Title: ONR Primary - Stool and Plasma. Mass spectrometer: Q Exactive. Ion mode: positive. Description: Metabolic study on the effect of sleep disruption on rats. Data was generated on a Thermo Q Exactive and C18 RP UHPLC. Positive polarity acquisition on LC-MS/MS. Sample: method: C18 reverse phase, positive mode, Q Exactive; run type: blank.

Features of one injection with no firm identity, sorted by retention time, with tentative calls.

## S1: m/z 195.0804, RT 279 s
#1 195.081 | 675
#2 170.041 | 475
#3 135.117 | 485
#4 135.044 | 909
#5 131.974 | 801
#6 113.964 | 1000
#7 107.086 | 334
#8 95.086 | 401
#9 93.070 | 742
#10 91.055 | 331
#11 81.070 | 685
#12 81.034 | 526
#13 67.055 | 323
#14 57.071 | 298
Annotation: Fragments: 91.055 C7H7+, 81.034 C5H5O+. Ion formula probably C14H11O+.

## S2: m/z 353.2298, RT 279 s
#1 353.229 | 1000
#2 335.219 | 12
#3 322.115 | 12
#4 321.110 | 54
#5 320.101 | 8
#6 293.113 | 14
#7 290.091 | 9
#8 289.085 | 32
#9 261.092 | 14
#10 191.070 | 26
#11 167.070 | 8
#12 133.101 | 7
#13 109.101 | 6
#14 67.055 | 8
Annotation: Neutral losses: H2O to 335.219. Fragments with one fitting formula: 109.101 C8H13+.

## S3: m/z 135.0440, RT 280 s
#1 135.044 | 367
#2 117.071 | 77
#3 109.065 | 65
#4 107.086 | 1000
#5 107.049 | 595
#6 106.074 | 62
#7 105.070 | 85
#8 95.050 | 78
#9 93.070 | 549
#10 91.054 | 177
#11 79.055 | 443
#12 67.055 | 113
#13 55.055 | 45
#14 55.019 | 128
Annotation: Neutral losses: CO to 107.049, CO2 to 91.054. Fragment formulas: 107.049 C7H7O+, 91.054 C7H7+, 79.055 C6H7+, 55.019 C3H3O+. Composition C8H7O2+; not identified further. Possibly formed in the source.

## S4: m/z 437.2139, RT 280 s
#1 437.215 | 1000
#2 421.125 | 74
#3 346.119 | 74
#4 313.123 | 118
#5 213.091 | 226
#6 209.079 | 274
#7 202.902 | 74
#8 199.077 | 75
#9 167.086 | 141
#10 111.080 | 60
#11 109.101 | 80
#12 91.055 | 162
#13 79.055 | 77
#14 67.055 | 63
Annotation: Ion formula probably C21H34NaO8+. Another ion of the same compound would help confirm this. Estimated probability 0.72.

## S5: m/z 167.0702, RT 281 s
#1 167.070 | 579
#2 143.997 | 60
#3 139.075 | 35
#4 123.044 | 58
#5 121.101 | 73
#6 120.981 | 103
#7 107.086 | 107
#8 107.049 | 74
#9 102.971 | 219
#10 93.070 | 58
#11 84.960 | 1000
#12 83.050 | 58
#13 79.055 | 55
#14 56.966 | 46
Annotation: C9H11O3+; most likely C9H10O3 as [M+H]+. No structure assigned. Some main peaks are unassigned, so the spectrum may be mixed.

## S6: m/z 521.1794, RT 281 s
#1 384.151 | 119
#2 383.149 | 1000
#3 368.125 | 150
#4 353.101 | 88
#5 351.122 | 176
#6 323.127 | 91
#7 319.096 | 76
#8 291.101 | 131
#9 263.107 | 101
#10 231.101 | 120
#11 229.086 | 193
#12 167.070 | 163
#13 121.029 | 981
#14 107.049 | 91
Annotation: Assigned ions: 383.149 C22H23O6+, 263.107 C18H15O2+, 229.086 C14H13O3+, 167.070 C9H11O3+, 121.029 C7H5O2+, 107.049 C7H7O+. C29H29O9+; most likely C29H28O9 as [M+H]+. No structure assigned. Estimated probability 0.70.

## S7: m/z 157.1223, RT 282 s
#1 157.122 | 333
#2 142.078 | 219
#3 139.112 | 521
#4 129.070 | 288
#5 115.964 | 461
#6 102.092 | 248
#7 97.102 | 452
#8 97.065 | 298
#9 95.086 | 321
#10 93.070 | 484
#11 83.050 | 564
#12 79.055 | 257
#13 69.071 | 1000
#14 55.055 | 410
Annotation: Neutral losses: H2O to 139.112, C2H4O2 to 97.102. Assigned ions: 139.112 C9H15O+, 97.102 C7H13+, 93.070 C7H9+, 83.050 C5H7O+, 69.071 C5H9+, 55.055 C4H7+. C9H17O2+; most likely C9H16O2 as [M+H]+. No structure assigned. Estimated probability 0.72.

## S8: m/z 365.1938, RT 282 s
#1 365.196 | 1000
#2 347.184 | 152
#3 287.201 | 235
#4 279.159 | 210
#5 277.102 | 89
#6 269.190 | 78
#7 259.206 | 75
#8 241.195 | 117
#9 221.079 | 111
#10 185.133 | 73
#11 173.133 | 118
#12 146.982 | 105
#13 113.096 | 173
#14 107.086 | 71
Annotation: Neutral losses: H2O to 347.184. Ion formula probably C18H30NaO6+. The call may need more than this one scan. Estimated probability 0.53.

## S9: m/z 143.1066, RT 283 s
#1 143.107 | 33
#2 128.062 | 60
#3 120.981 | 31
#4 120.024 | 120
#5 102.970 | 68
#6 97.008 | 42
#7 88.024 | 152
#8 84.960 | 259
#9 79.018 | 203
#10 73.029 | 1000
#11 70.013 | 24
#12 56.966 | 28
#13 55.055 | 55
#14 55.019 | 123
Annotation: Fragment formulas: 73.029 C3H5O2+, 55.055 C4H7+, 55.019 C3H3O+. C8H15O2+; most likely C8H14O2 as [M+H]+. No structure assigned. Estimated probability 0.82.

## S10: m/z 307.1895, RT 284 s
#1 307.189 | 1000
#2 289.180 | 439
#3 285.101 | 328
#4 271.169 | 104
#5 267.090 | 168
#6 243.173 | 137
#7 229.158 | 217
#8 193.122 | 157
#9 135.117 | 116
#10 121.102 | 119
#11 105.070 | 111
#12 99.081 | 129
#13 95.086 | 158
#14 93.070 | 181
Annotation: Neutral losses: H2O to 289.180, 2 H2O to 271.169, CH2O2 + H2O to 243.173. Fragments with one fitting formula: 135.117 C10H15+, 121.102 C9H13+, 99.081 C6H11O+, 95.086 C7H11+, 93.070 C7H9+.

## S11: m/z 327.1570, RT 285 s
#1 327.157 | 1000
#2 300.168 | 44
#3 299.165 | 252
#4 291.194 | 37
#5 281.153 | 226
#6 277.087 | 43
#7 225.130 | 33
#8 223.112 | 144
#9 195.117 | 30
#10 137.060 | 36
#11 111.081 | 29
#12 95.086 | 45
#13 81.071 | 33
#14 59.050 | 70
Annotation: Neutral losses: CH2O2 to 281.153. Fragments with one fitting formula: 111.081 C7H11O+, 95.086 C7H11+.

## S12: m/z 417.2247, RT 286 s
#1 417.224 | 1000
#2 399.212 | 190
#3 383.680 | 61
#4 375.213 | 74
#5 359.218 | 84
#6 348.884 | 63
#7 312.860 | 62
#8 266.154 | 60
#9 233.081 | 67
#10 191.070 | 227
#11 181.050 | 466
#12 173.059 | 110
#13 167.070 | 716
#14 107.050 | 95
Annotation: Ion formula probably C22H34NaO6+. This scan alone may not settle the call. Estimated probability 0.79.

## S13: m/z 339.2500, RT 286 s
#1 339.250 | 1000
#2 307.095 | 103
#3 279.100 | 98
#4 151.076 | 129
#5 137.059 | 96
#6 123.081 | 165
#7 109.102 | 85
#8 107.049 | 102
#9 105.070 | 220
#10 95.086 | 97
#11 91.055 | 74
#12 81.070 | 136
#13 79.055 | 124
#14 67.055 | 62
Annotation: Fragments with one fitting formula: 123.081 C8H11O+, 107.049 C7H7O+, 105.070 C8H9+, 81.070 C6H9+, 79.055 C6H7+.

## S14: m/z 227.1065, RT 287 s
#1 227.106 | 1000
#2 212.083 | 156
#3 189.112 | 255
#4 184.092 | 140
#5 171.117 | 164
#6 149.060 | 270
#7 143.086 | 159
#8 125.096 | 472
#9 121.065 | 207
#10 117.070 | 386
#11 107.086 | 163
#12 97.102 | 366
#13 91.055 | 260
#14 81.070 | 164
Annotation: Neutral losses: C6H6 to 149.060. Assigned ions: 149.060 C9H9O2+, 117.070 C9H9+. Composition C15H15O2+; not identified further. Estimated probability 0.97.

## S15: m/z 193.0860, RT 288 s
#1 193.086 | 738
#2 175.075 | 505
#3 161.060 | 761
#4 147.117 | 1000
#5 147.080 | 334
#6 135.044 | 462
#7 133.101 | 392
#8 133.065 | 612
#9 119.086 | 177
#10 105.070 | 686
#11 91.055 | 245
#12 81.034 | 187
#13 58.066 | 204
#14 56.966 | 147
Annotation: Neutral losses: H2O to 175.075, CH4O to 161.060, CH2O2 to 147.080, C2H4O2 to 133.065. Fragment formulas: 175.075 C11H11O2+, 161.060 C10H9O2+, 147.080 C10H11O+, 135.044 C8H7O2+, 133.065 C9H9O+, 105.070 C8H9+. Composition C11H13O3+; not identified further. Estimated probability 0.99.

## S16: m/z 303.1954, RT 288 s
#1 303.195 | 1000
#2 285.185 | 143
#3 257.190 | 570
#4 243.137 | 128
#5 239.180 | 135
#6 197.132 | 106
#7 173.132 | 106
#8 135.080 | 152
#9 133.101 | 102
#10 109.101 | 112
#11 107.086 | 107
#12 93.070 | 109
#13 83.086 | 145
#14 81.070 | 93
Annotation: Neutral losses: H2O to 285.185, CH2O2 to 257.190, CH2O2 + H2O to 239.180. Peaks explained: 285.185 C19H25O2+, 257.190 C18H25O+, 239.180 C18H23+, 135.080 C9H11O+, 109.101 C8H13+, 83.086 C6H11+. C19H27O3+; most likely C19H26O3 as [M+H]+. No structure assigned. Estimated probability 0.81.
Possible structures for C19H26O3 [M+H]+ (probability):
- CC1(C(=O)O)CCCC2(C)C3=CCC4CC3(CCC12)CC4=O (0.11)
- CC12CCCC3(COC1=O)C1CCC4CC1(CCC23)CC4=O (0.04)
- not listed (0.85)

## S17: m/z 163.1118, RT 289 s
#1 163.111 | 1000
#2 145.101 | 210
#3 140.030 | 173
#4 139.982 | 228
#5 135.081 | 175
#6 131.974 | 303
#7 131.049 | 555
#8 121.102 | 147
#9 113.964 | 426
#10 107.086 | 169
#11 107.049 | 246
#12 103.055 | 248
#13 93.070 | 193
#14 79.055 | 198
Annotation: Neutral losses: H2O to 145.101, C2H4 to 135.081, C2H2O to 121.102, C4H8 to 107.049. Assigned ions: 107.049 C7H7O+, 103.055 C8H7+. Composition C11H15O+; not identified further. Estimated probability 1.00.

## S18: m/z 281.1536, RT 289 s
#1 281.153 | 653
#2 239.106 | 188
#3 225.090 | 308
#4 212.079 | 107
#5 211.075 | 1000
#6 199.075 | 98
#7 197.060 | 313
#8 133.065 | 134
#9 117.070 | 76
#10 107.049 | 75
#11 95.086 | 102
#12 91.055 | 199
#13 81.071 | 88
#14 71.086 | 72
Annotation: Neutral losses: C4H8 to 225.090. Assigned ions: 211.075 C14H11O2+, 197.060 C13H9O2+, 133.065 C9H9O+, 91.055 C7H7+. C19H21O2+; most likely C19H20O2 as [M+H]+. No structure assigned. Estimated probability 0.77.
Possible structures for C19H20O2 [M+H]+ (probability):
- Oc1ccc2cc1-c1cc(ccc1O)CCCC=CCC2 (in silico) (0.07)
- Oc1ccc2cc1Oc1ccc(cc1)CCCC=CCC2 (0.04)
- not listed (0.89)

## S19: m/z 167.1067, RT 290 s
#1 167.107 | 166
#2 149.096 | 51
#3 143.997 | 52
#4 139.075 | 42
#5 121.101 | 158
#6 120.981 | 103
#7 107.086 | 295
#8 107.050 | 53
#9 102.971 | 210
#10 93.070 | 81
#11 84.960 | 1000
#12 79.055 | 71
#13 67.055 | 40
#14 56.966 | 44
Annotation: Neutral losses: CH2O2 to 121.101, C2H4O2 to 107.086. Fragments: 121.101 C9H13+, 107.086 C8H11+, 93.070 C7H9+, 79.055 C6H7+. C10H15O2+; most likely C10H14O2 as [M+H]+. No structure assigned. Some main peaks are unassigned, so the spectrum may be mixed.

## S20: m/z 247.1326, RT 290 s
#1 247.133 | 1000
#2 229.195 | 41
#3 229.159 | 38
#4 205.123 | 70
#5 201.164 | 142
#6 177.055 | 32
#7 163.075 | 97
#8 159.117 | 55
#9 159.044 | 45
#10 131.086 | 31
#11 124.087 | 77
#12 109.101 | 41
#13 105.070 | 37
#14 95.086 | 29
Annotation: Neutral losses: C2H2O to 205.123. Assigned ions: 205.123 C13H17O2+, 163.075 C10H11O2+, 159.117 C12H15+, 159.044 C10H7O2+. Composition C15H19O3+; not identified further. Estimated probability 0.95.

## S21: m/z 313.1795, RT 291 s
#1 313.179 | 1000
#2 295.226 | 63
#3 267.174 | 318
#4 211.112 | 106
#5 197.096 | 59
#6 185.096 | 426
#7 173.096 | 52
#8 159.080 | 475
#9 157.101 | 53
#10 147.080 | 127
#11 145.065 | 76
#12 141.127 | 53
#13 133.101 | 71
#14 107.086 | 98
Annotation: Neutral losses: CH2O2 to 267.174. C20H25O3+; most likely C20H24O3 as [M+H]+. No structure assigned. Likely class: Prenol lipids. Estimated probability 0.77.
Possible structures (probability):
- C=C(C)c1ccc2c(c1)C(=O)CC1C(C)(C(=O)O)CCCC21C as [M+H]+ (in silico) (0.09)
- 15-Hydroxy-7-oxodehydroabietic acid, CC(C)(O)c1ccc2c(c1)C(=O)CC1C(C)(C(=O)O)CCCC21C as [M+H-H2O]+ (0.08)
- not listed (0.83)

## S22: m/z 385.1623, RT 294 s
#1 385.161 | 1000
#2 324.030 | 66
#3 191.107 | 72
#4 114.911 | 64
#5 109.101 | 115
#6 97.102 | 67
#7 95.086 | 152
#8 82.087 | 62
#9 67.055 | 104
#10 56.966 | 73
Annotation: Ion formula probably C20H26NaO6+. Estimated probability 0.71.

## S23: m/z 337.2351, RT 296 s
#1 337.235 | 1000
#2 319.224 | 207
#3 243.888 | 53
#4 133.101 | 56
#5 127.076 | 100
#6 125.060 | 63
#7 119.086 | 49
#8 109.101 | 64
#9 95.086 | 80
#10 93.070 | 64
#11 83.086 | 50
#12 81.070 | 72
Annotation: Neutral losses: H2O to 319.224. Fragments: 319.224 C18H32NaO3+, 127.076 C7H11O2+, 109.101 C8H13+, 95.086 C7H11+, 93.070 C7H9+, 81.070 C6H9+. Ion formula probably C18H34NaO4+. Estimated probability 0.51.

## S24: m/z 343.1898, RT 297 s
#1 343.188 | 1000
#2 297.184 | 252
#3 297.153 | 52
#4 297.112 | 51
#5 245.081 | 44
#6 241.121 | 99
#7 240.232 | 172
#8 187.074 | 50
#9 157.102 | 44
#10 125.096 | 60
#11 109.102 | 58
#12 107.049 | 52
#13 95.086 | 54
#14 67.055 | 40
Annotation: Neutral losses: CH2O2 to 297.184. Fragments with one fitting formula: 157.102 C12H13+, 125.096 C8H13O+, 109.102 C8H13+, 107.049 C7H7O+, 95.086 C7H11+.

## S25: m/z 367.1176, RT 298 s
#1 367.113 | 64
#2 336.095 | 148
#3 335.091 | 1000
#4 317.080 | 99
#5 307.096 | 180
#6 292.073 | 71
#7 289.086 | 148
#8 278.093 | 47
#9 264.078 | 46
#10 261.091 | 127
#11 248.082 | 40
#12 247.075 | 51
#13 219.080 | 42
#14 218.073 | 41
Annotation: Neutral losses: CH4O to 335.091, C2H4O2 to 307.096. Main product ions: 335.091 C20H15O5+, 289.086 C19H13O3+, 261.091 C18H13O2+. C21H19O6+; most likely C21H18O6 as [M+H]+. No structure assigned. Estimated probability 0.78.

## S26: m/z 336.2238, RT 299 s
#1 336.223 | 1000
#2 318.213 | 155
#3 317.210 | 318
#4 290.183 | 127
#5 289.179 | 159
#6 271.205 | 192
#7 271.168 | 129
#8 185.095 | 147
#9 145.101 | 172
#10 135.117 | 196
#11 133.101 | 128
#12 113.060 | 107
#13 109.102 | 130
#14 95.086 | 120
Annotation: Neutral losses: C2H6O to 290.183. Fragments with one fitting formula: 135.117 C10H15+, 133.101 C10H13+, 113.060 C6H9O2+, 109.102 C8H13+, 95.086 C7H11+.

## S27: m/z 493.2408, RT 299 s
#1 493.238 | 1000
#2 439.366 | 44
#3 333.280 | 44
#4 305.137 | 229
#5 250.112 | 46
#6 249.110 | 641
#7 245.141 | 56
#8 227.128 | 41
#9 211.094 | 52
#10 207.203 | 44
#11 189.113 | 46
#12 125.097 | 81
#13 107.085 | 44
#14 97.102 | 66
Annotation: Fragments with one fitting formula: 125.097 C8H13O+, 107.085 C8H11+, 97.102 C7H13+. Formula candidates: C24H38NaO9+ (score 0.48, explains 67%).

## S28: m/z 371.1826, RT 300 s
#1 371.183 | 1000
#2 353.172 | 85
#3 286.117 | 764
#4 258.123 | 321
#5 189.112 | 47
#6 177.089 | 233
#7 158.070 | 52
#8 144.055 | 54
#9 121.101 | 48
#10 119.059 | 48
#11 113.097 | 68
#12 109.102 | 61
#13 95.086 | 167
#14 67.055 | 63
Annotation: Neutral losses: H2O to 353.172. Ion formula probably C20H28NaO5+. Estimated probability 0.74.

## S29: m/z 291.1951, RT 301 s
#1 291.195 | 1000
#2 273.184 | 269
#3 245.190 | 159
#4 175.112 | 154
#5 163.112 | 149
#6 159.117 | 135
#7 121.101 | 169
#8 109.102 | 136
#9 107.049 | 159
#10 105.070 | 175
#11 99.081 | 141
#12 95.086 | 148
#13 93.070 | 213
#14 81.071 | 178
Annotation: Neutral losses: H2O to 273.184, CH2O2 to 245.190. Main product ions: 105.070 C8H9+, 93.070 C7H9+, 81.071 C6H9+. Composition C18H27O3+; not identified further. Estimated probability 1.00.
